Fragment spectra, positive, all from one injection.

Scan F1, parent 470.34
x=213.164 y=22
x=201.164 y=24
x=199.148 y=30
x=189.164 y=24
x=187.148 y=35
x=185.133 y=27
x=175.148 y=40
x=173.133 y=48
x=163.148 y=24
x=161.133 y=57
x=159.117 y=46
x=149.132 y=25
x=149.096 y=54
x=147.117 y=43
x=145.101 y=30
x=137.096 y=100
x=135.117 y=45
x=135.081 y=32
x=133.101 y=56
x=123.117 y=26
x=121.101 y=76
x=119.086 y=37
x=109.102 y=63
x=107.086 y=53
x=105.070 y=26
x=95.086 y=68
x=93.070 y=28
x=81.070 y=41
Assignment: Low-mass fragments fit 119.086 C9H11+, 109.102 C8H13+, 107.086 C8H11+, 105.070 C8H9+, 95.086 C7H11+, 93.070 C7H9+, 81.070 C6H9+. Eluted at 312 s.

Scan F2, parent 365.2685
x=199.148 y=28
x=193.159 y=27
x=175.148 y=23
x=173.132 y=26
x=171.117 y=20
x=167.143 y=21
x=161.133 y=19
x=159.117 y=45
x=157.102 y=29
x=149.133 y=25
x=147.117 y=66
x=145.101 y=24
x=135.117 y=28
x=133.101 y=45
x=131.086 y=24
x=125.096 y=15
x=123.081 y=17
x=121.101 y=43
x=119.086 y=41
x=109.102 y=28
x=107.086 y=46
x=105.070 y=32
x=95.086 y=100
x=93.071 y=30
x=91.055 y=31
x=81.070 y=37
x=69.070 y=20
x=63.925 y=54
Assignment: Low-mass fragments fit 157.102 C12H13+, 131.086 C10H11+, 119.086 C9H11+, 109.102 C8H13+, 107.086 C8H11+, 105.070 C8H9+, 95.086 C7H11+, 93.071 C7H9+, 91.055 C7H7+, 81.070 C6H9+, 69.070 C5H9+. Possible markers: 91.055 (benzyl or tropylium). Eluted at 312 s.

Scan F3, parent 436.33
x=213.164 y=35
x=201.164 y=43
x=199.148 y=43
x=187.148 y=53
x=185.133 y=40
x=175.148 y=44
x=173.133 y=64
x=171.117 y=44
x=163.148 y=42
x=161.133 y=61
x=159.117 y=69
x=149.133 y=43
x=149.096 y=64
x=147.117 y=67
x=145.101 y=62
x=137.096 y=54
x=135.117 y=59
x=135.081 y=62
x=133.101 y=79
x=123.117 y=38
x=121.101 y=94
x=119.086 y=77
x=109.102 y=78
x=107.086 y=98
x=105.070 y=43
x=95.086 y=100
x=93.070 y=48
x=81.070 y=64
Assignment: Ion formula probably C30H43O2+. The selected precursor is its M+1 isotope peak. Estimated probability 0.83. Eluted at 313 s.

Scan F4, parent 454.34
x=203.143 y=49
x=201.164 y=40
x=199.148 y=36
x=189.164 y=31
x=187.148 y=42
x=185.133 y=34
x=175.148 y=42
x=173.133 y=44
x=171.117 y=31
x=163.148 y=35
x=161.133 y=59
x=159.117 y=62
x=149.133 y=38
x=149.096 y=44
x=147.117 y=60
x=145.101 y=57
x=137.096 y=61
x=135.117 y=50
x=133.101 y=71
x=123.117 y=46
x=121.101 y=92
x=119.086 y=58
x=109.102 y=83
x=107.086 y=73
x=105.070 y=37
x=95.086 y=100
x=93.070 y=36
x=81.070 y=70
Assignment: Ion formula probably C30H45O3+. The selected precursor is its M+1 isotope peak. Estimated probability 0.89. Eluted at 313 s.

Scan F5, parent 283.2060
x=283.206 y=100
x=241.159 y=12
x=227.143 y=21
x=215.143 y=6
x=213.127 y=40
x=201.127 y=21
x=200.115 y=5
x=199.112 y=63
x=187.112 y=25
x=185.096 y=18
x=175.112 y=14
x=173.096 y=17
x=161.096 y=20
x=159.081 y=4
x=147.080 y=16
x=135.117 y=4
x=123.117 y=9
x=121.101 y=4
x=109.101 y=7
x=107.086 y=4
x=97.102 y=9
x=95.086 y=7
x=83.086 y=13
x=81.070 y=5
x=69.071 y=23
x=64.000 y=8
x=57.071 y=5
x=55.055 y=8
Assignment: Low-mass fragments fit 109.101 C8H13+, 107.086 C8H11+, 97.102 C7H13+, 95.086 C7H11+, 83.086 C6H11+, 81.070 C6H9+, 69.071 C5H9+, 57.071 C4H9+, 55.055 C4H7+. Eluted at 313 s.

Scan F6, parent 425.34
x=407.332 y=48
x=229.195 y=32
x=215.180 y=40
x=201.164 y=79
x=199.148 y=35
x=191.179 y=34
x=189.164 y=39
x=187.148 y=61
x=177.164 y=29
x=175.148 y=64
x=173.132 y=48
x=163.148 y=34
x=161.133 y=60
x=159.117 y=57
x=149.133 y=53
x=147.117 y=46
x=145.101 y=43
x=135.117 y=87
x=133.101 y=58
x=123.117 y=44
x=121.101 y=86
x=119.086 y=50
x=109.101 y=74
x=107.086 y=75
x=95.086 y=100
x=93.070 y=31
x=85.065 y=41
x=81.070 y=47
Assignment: Low-mass fragments fit 119.086 C9H11+, 109.101 C8H13+, 107.086 C8H11+, 95.086 C7H11+, 93.070 C7H9+, 85.065 C5H9O+, 81.070 C6H9+. Eluted at 313 s.

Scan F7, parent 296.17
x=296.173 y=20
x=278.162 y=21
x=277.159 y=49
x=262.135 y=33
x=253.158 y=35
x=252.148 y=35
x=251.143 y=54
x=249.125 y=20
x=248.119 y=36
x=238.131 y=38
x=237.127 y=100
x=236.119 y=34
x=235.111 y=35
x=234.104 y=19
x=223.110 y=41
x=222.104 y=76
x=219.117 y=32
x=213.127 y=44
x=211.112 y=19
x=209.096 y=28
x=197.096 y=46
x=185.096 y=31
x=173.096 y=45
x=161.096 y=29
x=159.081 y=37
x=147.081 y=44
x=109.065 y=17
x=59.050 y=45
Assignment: Low-mass fragments fit 59.050 C3H7O+. Eluted at 316 s.

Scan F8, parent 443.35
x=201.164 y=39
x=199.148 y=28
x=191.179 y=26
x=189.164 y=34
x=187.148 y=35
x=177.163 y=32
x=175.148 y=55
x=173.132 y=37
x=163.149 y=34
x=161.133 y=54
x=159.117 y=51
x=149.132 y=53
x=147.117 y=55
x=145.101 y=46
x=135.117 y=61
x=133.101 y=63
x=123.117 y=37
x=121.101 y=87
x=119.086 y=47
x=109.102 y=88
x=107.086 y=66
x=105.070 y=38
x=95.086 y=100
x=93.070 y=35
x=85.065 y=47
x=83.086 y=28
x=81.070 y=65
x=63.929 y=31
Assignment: Low-mass fragments fit 119.086 C9H11+, 109.102 C8H13+, 107.086 C8H11+, 105.070 C8H9+, 95.086 C7H11+, 93.070 C7H9+, 85.065 C5H9O+, 83.086 C6H11+, 81.070 C6H9+. Eluted at 317 s.

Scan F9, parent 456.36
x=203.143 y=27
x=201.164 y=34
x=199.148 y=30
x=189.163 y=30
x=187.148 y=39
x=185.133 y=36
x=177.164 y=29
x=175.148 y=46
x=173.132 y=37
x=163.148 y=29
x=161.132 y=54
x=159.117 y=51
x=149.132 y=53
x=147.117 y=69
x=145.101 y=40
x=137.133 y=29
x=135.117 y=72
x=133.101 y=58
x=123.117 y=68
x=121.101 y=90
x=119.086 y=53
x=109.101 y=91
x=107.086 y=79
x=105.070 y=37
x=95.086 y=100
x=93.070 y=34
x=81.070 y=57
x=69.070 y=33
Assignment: Low-mass fragments fit 137.133 C10H17+, 119.086 C9H11+, 109.101 C8H13+, 107.086 C8H11+, 105.070 C8H9+, 95.086 C7H11+, 93.070 C7H9+, 81.070 C6H9+, 69.070 C5H9+. Eluted at 317 s.

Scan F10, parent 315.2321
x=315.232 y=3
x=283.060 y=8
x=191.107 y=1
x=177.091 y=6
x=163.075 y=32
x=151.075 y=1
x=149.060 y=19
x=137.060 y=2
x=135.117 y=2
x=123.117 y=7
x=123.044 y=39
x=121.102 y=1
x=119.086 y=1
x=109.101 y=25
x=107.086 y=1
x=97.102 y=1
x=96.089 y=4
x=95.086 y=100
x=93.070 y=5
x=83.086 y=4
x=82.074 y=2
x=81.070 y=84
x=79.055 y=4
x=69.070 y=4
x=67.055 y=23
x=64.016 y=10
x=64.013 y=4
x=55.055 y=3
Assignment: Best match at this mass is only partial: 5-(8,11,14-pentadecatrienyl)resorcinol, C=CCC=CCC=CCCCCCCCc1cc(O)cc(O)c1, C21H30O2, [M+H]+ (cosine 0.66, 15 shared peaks). Low-mass fragments fit 109.101 C8H13+, 95.086 C7H11+, 81.070 C6H9+, 67.055 C5H7+. Eluted at 319 s.

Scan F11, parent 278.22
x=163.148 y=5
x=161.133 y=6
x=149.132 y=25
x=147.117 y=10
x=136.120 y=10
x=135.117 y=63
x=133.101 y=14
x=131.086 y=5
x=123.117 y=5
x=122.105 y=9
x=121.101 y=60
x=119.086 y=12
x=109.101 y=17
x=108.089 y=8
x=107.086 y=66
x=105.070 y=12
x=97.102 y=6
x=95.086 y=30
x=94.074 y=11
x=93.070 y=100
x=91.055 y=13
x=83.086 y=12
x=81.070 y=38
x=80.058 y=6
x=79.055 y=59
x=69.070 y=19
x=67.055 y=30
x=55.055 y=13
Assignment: The ion is C18H29O2+. Likely class: Fatty Acyls. The selected precursor is its M+1 isotope peak. Estimated probability 0.98. Eluted at 320 s.

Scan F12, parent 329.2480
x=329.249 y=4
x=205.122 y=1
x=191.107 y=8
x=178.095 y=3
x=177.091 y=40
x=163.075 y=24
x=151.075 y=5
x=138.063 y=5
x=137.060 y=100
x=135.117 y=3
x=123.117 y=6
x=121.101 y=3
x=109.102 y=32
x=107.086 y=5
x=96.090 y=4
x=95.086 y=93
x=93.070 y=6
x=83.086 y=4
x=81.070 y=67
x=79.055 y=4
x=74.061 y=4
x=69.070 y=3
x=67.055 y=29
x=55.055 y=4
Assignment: Low-mass fragments fit 109.102 C8H13+, 95.086 C7H11+, 93.070 C7H9+, 81.070 C6H9+, 67.055 C5H7+. Eluted at 321 s.

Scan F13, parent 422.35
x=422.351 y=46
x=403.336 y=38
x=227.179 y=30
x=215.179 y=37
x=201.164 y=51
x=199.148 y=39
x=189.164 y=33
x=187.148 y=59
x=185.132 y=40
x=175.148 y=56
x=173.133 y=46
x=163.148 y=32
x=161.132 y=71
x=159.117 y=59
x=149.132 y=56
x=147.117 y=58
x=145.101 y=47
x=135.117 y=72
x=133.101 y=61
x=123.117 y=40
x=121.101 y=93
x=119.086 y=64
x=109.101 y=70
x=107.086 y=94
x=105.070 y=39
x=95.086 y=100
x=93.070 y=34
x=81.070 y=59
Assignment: Low-mass fragments fit 119.086 C9H11+, 109.101 C8H13+, 107.086 C8H11+, 105.070 C8H9+, 95.086 C7H11+, 93.070 C7H9+, 81.070 C6H9+. Eluted at 323 s.

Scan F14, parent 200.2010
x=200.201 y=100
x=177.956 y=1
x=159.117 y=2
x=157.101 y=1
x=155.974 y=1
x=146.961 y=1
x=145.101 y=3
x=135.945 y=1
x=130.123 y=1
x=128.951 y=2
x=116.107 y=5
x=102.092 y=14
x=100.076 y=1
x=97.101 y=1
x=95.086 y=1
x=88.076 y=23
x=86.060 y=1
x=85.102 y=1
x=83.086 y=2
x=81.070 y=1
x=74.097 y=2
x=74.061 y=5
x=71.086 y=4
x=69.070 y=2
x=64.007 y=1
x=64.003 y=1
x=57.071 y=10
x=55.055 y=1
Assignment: Low-mass fragments fit 88.076 C4H10NO+, 83.086 C6H11+, 74.097 C4H12N+, 74.061 C3H8NO+, 71.086 C5H11+, 69.070 C5H9+, 57.071 C4H9+. Eluted at 323 s.

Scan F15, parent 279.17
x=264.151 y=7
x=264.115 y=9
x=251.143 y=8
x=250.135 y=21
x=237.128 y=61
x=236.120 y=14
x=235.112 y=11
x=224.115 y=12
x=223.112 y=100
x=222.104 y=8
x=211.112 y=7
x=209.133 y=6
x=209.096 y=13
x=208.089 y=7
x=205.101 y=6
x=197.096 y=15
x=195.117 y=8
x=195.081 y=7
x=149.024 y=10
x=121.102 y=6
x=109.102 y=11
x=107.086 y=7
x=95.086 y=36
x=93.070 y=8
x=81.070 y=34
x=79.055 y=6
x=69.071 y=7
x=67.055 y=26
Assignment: Low-mass fragments fit 109.102 C8H13+, 107.086 C8H11+, 95.086 C7H11+, 93.070 C7H9+, 81.070 C6H9+, 79.055 C6H7+, 69.071 C5H9+, 67.055 C5H7+. Eluted at 324 s.

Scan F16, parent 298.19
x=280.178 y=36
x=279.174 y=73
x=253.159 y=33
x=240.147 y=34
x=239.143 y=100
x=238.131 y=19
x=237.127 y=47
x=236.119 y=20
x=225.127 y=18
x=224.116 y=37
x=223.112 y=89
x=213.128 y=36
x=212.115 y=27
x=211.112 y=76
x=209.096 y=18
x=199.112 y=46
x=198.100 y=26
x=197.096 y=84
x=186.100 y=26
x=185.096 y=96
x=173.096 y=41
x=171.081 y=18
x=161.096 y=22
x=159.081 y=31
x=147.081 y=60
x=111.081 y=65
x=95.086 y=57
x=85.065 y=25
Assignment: Ion formula probably C20H25O2+. The selected precursor is its M+1 isotope peak. Estimated probability 0.72. Eluted at 324 s.

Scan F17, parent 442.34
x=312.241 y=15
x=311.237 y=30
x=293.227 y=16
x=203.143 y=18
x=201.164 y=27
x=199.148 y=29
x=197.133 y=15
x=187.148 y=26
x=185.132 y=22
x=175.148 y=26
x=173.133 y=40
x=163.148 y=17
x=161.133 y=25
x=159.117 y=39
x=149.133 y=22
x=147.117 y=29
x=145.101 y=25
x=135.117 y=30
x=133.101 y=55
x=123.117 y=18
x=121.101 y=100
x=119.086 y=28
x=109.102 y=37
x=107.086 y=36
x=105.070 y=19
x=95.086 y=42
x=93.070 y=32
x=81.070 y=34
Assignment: The ion is C29H45O3+. The selected precursor is its M+1 isotope peak. Estimated probability 0.91. Eluted at 324 s.

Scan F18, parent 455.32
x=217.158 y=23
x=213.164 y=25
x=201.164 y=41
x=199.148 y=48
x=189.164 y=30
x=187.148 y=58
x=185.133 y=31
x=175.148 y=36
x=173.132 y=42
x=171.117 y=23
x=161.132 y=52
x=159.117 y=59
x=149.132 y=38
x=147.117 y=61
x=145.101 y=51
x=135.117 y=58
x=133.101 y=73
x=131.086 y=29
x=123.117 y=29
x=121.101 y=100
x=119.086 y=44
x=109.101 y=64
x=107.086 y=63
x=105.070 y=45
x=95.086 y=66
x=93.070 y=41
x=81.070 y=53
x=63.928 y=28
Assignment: Low-mass fragments fit 171.117 C13H15+, 131.086 C10H11+, 119.086 C9H11+, 109.101 C8H13+, 107.086 C8H11+, 105.070 C8H9+, 95.086 C7H11+, 93.070 C7H9+, 81.070 C6H9+. Eluted at 325 s.

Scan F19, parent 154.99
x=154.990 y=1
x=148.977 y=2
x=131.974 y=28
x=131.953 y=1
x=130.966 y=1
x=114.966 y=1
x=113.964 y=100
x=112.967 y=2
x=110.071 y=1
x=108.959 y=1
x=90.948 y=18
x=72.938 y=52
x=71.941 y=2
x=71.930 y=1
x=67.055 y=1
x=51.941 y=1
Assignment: Reads as inorganic or metal-containing ion. Estimated probability 0.80. Eluted at 326 s.

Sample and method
Sample origin: Euphorbiaceae
Instrument: Q-Exactive Plus
Preparation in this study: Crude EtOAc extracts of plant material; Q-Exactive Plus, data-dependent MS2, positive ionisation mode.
Material: plant crude extract
Method: Q-Exactive Plus, ddMS2, positive mode
Extract: ethyl acetate
Setting: New Caledonia
Study: New Caledonian Euphorbiaceae part1
